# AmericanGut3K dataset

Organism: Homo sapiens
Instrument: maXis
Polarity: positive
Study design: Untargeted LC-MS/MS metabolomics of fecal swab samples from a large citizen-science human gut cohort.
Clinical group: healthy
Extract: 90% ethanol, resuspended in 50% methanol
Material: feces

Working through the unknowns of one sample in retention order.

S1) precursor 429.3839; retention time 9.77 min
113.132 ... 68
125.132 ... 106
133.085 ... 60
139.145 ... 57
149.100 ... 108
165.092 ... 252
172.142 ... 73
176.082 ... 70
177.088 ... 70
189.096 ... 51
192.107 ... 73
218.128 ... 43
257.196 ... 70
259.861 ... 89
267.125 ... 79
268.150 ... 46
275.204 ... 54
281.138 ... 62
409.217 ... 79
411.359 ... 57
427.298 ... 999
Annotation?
By mass alone: 125.132 C9H17+, 113.132 C8H17+.

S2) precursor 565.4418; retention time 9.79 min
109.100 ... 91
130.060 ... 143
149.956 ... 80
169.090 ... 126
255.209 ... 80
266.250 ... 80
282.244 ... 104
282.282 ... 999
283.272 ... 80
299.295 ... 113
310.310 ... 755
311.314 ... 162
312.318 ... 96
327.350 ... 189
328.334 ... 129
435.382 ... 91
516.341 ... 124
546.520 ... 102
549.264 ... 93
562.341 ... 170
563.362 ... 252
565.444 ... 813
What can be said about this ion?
Best ion formula, uncertain: C32H62NaO6+. Another ion of the same compound would help confirm this.

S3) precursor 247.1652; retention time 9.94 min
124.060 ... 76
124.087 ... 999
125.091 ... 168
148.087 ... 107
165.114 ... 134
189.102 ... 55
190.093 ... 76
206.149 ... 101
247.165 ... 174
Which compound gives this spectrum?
Best ion formula, uncertain: C12H19N6+. This scan alone may not settle the call.
Assigned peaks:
  247.165 = precursor
  165.114 = C8H13N4+ loss of C4H6N2
  148.087 = C8H10N3+ loss of C4H9N3
  124.087 = C6H10N3+

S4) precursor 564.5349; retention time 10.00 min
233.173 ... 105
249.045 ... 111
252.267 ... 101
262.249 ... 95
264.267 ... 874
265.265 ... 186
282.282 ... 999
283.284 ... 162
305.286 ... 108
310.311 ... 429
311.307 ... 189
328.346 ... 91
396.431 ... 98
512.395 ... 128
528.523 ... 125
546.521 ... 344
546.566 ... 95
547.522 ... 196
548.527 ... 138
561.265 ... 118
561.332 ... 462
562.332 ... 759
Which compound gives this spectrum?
The ion is C36H70NO3+. This scan alone may not settle the call.

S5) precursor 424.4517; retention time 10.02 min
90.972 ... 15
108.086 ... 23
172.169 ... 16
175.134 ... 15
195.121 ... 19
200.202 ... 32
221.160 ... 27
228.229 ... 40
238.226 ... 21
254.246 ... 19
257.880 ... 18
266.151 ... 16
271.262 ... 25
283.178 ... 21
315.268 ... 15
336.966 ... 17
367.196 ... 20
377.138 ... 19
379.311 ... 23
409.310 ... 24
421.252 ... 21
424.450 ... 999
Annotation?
Best ion formula, uncertain: C28H58NO+. This scan alone may not settle the call.

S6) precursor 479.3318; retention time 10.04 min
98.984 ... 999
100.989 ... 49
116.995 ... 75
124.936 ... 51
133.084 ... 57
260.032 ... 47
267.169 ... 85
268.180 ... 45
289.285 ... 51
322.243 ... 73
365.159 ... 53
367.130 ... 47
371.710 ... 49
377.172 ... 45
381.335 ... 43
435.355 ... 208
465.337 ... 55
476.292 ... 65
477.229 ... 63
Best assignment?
Best ion formula, uncertain: C26H48NaO6+. This scan alone may not settle the call.

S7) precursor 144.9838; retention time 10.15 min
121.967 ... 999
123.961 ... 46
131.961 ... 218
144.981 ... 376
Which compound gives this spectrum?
Best ion formula, uncertain: C5H2N2NaS+. This scan alone may not settle the call. Much of the strong signal is not assigned to this ion.

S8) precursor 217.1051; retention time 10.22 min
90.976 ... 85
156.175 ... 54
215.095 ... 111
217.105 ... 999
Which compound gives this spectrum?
Reads as inorganic or metal-containing ion. This scan alone may not settle the call.

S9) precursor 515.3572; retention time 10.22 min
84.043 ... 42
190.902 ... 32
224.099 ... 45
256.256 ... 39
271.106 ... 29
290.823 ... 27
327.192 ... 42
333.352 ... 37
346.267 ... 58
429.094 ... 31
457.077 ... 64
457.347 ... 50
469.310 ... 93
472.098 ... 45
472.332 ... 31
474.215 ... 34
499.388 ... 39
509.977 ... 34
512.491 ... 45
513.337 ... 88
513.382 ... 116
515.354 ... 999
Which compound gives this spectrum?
Best ion formula, uncertain: C28H51O8+. This scan alone may not settle the call.

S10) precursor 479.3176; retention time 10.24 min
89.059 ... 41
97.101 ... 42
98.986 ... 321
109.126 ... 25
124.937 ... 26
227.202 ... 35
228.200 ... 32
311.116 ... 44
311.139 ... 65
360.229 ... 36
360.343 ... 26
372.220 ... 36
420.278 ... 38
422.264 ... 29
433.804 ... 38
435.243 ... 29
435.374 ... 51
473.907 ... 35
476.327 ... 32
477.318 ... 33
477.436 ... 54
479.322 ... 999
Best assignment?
By mass alone: 97.101 C7H13+, 89.059 C4H9O2+.

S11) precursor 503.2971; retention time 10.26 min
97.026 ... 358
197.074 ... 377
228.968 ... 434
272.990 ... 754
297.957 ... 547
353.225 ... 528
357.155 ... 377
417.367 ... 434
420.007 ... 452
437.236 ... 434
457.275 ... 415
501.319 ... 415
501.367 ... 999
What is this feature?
Best ion formula, uncertain: C27H44NaO7+. This scan alone may not settle the call.

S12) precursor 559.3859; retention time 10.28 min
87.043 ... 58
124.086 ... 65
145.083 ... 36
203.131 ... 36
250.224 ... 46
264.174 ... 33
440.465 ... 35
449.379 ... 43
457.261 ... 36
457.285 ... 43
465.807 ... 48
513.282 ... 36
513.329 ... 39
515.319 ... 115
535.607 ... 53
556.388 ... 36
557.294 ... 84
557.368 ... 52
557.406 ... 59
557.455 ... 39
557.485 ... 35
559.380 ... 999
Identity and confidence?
By mass alone: 124.086 C6H10N3+, 87.043 C4H7O2+.

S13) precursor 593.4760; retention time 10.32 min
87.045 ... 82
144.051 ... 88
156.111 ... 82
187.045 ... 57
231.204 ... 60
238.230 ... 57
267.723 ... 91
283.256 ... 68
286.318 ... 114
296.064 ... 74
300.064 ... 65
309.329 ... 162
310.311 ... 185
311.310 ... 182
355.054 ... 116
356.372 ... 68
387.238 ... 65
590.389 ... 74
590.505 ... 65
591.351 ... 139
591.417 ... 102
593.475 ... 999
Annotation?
Best ion formula, uncertain: C36H65O6+. This scan alone may not settle the call.

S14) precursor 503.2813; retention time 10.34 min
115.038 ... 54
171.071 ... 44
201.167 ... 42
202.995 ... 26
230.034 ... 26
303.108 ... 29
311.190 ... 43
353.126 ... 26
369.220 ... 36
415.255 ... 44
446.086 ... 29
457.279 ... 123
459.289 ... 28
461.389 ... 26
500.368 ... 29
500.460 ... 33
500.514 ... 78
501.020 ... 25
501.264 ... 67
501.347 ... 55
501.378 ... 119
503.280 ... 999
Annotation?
Mass differences fit CO2 to 459.289. By mass alone: 115.038 C5H7O3+.

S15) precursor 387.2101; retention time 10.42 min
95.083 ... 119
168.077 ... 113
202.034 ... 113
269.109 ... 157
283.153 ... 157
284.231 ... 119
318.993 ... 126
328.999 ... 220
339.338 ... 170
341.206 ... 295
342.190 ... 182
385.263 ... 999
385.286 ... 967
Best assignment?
Best ion formula, uncertain: C22H31N2O2S+. This scan alone may not settle the call.

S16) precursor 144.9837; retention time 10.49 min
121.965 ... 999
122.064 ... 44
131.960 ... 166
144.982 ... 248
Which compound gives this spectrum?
Best ion formula, uncertain: C5H2N2NaS+. This scan alone may not settle the call. Much of the strong signal is not assigned to this ion.

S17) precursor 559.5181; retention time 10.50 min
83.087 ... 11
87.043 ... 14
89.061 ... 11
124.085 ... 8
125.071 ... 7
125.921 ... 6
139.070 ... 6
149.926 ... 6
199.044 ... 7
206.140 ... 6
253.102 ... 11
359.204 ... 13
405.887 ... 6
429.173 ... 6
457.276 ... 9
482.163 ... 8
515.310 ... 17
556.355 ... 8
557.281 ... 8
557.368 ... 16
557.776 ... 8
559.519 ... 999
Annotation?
Best ion formula, uncertain: C34H68N2NaO2+. Another ion of the same compound would help confirm this.

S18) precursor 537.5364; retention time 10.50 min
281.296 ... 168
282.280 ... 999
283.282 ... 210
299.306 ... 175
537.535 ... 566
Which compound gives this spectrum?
Tentatively N-[2-(hexadecanoylamino)ethyl]hexadecanamide, CCCCCCCCCCCCCCCC(=O)NCCNC(=O)CCCCCCCCCCCCCCC or a related isomer (C34H68N2O2, [M+H]+). Likely class: Fatty Acyls.
Possible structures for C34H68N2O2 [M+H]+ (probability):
  N-[2-(hexadecanoylamino)ethyl]hexadecanamide, CCCCCCCCCCCCCCCC(=O)NCCNC(=O)CCCCCCCCCCCCCCC 67%
  not listed 33%
Assigned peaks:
  537.535 = precursor
  299.306 = C18H39N2O+
  282.280 = C18H36NO+
  281.296 = C18H37N2+
